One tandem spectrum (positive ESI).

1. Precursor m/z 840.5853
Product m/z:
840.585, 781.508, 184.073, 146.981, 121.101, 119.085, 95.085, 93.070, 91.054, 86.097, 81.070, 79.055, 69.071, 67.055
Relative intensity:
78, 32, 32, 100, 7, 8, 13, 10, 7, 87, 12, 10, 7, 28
Tentatively the lipid PC O-40:7 (C48H84NO7P, [M+Na]+). Another ion of the same compound would help confirm this. RT 11.5 min.
Fragment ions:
  67.055: C5H7+
  69.071: C5H9+
  79.055: C6H7+
  81.070: C6H9+
  86.097: C5H12N+
  91.054: C7H7+
  93.070: C7H9+
  95.085: C7H11+
  121.101: C9H13+
  146.981: C2H5NaO4P+
  840.585: precursor

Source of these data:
Source: Homo sapiens
Mass spectrometer: Q-Exactive HF
Study design: Metabolomic and lipidomic profiling of samples from people taking part in intensive mindfulness training retreats. Samples were collected before and after the training to look for molecular changes linked to mindfulness.
Time: after training
Treatment: after mindfulness training
Study: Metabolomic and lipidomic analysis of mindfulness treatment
